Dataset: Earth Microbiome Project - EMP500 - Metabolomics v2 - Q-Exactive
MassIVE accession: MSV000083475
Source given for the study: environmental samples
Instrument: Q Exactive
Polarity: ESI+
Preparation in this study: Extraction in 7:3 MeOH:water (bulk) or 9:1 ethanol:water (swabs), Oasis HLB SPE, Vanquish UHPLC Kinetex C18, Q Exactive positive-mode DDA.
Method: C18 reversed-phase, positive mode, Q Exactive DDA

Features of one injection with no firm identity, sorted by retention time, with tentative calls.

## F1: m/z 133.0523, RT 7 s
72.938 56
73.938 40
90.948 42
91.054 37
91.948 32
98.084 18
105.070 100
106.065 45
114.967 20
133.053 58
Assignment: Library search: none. Formula: undetermined. Small ions: 91.054 C7H7+.

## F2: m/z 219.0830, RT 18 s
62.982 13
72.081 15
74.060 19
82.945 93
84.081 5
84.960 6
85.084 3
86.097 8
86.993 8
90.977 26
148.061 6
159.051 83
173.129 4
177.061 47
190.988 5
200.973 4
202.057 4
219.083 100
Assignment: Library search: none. Formula: undetermined.

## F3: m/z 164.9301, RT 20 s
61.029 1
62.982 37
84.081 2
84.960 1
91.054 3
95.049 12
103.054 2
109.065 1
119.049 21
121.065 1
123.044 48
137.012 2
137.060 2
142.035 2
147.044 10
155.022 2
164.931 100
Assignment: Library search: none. Formula: undetermined.

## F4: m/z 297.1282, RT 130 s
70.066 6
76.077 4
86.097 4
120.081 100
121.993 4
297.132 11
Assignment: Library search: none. Formula: undetermined. Small ions: 120.081 C8H10N+, 70.066 C4H8N+.

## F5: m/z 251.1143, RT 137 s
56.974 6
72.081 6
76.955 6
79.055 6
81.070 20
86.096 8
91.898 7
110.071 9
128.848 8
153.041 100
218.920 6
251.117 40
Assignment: Likely formula C11H14N4O3 ([M+H]+, ion C11H15N4O3+). This scan alone may not settle the call. (p = 0.71).
Peaks:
- 251.117: precursor
- 153.041: C5H5N4O2+ (loss of C6H10O)
- 110.071: C5H8N3+
- 86.096: C5H12N+
- 81.070: C6H9+
- 79.055: C6H7+
- 72.081: C4H10N+

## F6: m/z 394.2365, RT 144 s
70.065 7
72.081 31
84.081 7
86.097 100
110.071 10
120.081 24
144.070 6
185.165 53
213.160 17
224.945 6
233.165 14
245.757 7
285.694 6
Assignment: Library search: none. Formula: undetermined. Small ions: 120.081 C8H10N+, 110.071 C5H8N3+, 86.097 C5H12N+, 84.081 C5H10N+, 72.081 C4H10N+, 70.065 C4H8N+.

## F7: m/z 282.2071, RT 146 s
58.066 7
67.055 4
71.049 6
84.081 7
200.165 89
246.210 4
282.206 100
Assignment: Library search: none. Candidate ion formulas, none certain: C16H28NO3+, score 0.78. The first would be C16H27NO3 as [M+H]+. Assuming C16H28NO3+: main product ions: 200.165 C11H22NO2+, 84.081 C5H10N+, 71.049 C4H7O+, 67.055 C5H7+, 58.066 C3H8N+.

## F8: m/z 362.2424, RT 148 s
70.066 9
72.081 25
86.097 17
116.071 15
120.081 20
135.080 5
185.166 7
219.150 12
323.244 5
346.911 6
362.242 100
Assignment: Tentatively O=C1CCCCCNC(=O)CCCCCNC(=O)CCCCCN1 (C18H33N3O3, [M+Na]+). This ion alone may not settle the call. (p = 0.67).
Peaks:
- 362.242: precursor
- 219.150: C13H19N2O+
- 185.166: C10H21N2O+
- 135.080: C9H11O+
- 120.081: C8H10N+
- 116.071: C5H10NO2+
- 86.097: C5H12N+
- 72.081: C4H10N+
- 70.066: C4H8N+

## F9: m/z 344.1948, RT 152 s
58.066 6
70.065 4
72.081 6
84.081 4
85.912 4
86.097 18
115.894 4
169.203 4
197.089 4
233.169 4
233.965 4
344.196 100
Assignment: Tentative composition C17H27N3NaO3+. (p = 0.72).
Peaks:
- 344.196: precursor
- 197.089: C7H14N2NaO3+
- 86.097: C5H12N+
- 84.081: C5H10N+
- 72.081: C4H10N+
- 70.065: C4H8N+
- 58.066: C3H8N+

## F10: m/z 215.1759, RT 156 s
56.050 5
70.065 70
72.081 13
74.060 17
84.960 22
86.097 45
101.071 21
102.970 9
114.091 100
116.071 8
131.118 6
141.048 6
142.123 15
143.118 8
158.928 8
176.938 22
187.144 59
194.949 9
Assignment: Tentative composition C11H23N2O2+. (p = 0.84).
Peaks:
- 187.144: C9H19N2O2+ (loss of C2H4)
- 143.118: C7H15N2O+ (loss of C4H8O)
- 142.123: C8H16NO+ (loss of C3H7NO)
- 131.118: C6H15N2O+ (loss of C5H8O)
- 116.071: C5H10NO2+ (loss of C6H13N)
- 114.091: C6H12NO+
- 101.071: C4H9N2O+
- 86.097: C5H12N+
- 74.060: C3H8NO+
- 72.081: C4H10N+
- 70.065: C4H8N+
- 56.050: C3H6N+

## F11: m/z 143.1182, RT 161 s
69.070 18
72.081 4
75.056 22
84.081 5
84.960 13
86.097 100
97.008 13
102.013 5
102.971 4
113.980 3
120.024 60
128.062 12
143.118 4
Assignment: Likely formula C7H14N2O ([M+H]+, ion C7H15N2O+). (p = 0.82).
Peaks:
- 143.118: precursor
- 86.097: C5H12N+ (loss of C2H3NO)
- 84.081: C5H10N+ (loss of C2H5NO)
- 75.056: C2H7N2O+ (loss of C5H8)
- 69.070: C5H9+ (loss of C2H6N2O)

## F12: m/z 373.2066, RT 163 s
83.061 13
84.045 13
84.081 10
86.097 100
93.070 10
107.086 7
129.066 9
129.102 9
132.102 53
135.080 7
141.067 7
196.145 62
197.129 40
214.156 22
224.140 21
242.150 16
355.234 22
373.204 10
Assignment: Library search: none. Formula: undetermined. Small ions: 135.080 C9H11O+, 132.102 C6H14NO2+, 129.102 C6H13N2O+, 129.066 C5H9N2O2+, 107.086 C8H11+, 93.070 C7H9+, 86.097 C5H12N+, 84.081 C5H10N+, 84.045 C4H6NO+, 83.061 C4H7N2+.

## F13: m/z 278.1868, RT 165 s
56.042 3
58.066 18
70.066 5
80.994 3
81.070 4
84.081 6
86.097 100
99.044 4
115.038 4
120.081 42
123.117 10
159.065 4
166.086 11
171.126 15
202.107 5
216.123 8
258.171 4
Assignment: Tentative composition C15H24N3O2+. This ion alone may not settle the call. (p = 0.64).
Peaks:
- 166.086: C9H12NO2+
- 123.117: C9H15+
- 120.081: C8H10N+
- 86.097: C5H12N+
- 84.081: C5H10N+
- 70.066: C4H8N+
- 58.066: C3H8N+

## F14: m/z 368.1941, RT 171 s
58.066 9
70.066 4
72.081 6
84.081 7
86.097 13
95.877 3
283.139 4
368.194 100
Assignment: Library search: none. Formula: undetermined. Small ions: 86.097 C5H12N+, 84.081 C5H10N+, 72.081 C4H10N+, 70.066 C4H8N+, 58.066 C3H8N+.

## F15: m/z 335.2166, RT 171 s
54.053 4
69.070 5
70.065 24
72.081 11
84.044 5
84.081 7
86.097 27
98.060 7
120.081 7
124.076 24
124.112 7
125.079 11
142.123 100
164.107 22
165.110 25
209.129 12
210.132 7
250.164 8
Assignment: Tentative composition C18H28N3O3+. The selected precursor is its M+1 isotope peak. (p = 0.52)

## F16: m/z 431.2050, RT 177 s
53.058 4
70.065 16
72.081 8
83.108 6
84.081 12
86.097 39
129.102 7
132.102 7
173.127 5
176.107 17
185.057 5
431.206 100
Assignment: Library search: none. Formula: undetermined. Small ions: 132.102 C6H14NO2+, 129.102 C6H13N2O+, 86.097 C5H12N+, 84.081 C5H10N+, 72.081 C4H10N+, 70.065 C4H8N+.

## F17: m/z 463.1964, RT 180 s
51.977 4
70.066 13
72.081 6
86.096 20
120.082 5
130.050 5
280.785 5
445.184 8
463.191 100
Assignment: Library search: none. Formula: undetermined. Small ions: 130.050 C5H8NO3+, 86.096 C5H12N+, 72.081 C4H10N+, 70.066 C4H8N+.

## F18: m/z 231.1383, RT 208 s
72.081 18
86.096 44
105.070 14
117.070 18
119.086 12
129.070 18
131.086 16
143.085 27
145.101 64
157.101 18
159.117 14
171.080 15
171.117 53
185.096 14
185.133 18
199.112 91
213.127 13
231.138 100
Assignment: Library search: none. Formula: undetermined. Precursor loses CH4O to 199.112, CH2O2 to 185.133, C2H6O to 185.096, C2H4O2 to 171.117. Small ions: 171.117 C13H15+, 157.101 C12H13+, 143.085 C11H11+, 129.070 C10H9+, 119.086 C9H11+, 117.070 C9H9+, 105.070 C8H9+, 86.096 C5H12N+, 72.081 C4H10N+.

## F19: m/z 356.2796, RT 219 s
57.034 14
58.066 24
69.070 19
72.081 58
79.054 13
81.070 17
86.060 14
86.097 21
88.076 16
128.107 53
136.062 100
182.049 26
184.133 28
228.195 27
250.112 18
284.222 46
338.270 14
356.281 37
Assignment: Tentative composition C20H38NO4+. (p = 0.83).
Peaks:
- 356.281: precursor
- 338.270: C20H36NO3+ (loss of H2O)
- 284.222: C16H30NO3+ (loss of C4H8O)
- 228.195: C13H26NO2+
- 184.133: C10H18NO2+
- 128.107: C7H14NO+
- 88.076: C4H10NO+
- 86.097: C5H12N+
- 86.060: C4H8NO+
- 81.070: C6H9+
- 79.054: C6H7+
- 72.081: C4H10N+
- 69.070: C5H9+
- 58.066: C3H8N+
- 57.034: C3H5O+

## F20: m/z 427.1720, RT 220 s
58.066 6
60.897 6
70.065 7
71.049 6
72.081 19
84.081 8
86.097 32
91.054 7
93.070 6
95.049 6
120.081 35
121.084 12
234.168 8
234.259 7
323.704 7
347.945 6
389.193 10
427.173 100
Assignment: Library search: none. Formula: undetermined. Small ions: 120.081 C8H10N+, 95.049 C6H7O+, 93.070 C7H9+, 91.054 C7H7+, 86.097 C5H12N+, 84.081 C5H10N+, 72.081 C4H10N+, 71.049 C4H7O+, 70.065 C4H8N+, 58.066 C3H8N+.

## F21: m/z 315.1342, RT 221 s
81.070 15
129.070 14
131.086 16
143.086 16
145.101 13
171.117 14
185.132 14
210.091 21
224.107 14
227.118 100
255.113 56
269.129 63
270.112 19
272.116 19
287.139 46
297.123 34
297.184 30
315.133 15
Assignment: Likely formula C17H18N2O4 ([M+H]+, ion C17H19N2O4+). This scan alone may not settle the call. (p = 0.89).
Ranked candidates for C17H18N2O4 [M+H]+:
- 16% C=CC1=C(C)C(=O)NC1=Cc1[nH]c(C=O)c(CCC(=O)O)c1C
- 8% C=CC1=C(C)C(=Cc2[nH]c(C=O)c(CCC(=O)O)c2C)NC1=O
- 76% not listed
Peaks:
- 315.133: precursor
- 297.123: C17H17N2O3+ (loss of H2O)
- 287.139: C16H19N2O3+ (loss of CO)
- 272.116: C15H16N2O3+•
- 270.112: C16H16NO3+ (loss of CH3NO)
- 269.129: C16H17N2O2+ (loss of CH2O2)
- 255.113: C15H15N2O2+ (loss of C2H4O2)
- 227.118: C14H15N2O+ (loss of C3H4O3)
- 224.107: C15H14NO+ (loss of C2H5NO3)
- 210.091: C14H12NO+
- 185.132: C14H17+
- 171.117: C13H15+
- 143.086: C11H11+
- 129.070: C10H9+
- 81.070: C6H9+

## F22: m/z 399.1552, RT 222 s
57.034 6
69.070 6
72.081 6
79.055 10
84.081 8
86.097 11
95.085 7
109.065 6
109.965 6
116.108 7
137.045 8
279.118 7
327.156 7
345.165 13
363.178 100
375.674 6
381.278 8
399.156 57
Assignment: Tentative composition C21H23N2O6+. This ion alone may not settle the call. Much of the strong signal is not assigned to this ion.

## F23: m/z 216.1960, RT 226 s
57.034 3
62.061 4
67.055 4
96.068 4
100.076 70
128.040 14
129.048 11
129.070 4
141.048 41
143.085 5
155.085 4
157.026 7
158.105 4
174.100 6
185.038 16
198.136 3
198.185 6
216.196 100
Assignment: Likely formula C12H25NO2 ([M+H]+, ion C12H26NO2+).

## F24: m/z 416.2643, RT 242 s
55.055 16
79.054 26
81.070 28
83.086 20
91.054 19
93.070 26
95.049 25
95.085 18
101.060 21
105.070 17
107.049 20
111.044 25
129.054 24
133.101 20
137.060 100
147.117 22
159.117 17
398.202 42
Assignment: Likely formula C21H34O7 ([M+NH4]+, ion C21H38NO7+). (p = 0.76).
Peaks:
- 137.060: C8H9O2+
- 129.054: C6H9O3+
- 111.044: C6H7O2+
- 107.049: C7H7O+
- 105.070: C8H9+
- 101.060: C5H9O2+
- 95.085: C7H11+
- 95.049: C6H7O+
- 93.070: C7H9+
- 91.054: C7H7+
- 83.086: C6H11+
- 81.070: C6H9+
- 79.054: C6H7+
- 55.055: C4H7+

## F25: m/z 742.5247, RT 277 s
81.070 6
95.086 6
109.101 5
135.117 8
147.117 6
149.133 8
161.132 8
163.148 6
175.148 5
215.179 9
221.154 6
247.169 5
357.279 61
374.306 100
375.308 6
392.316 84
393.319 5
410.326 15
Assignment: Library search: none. Candidate ion formulas, none certain: C44H72NO8+, score 0.69. The first would be C44H71NO8 as [M+H]+. Assuming C44H72NO8+: peaks explained: 410.326 C24H44NO4+, 392.316 C24H42NO3+, 374.306 C24H40NO2+, 357.279 C24H37O2+, 247.169 C16H23O2+, 221.154 C14H21O2+, 215.179 C16H23+, 175.148 C13H19+, 163.148 C12H19+, 161.132 C12H17+, 149.133 C11H17+, 109.101 C8H13+, 95.086 C7H11+, 81.070 C6H9+.
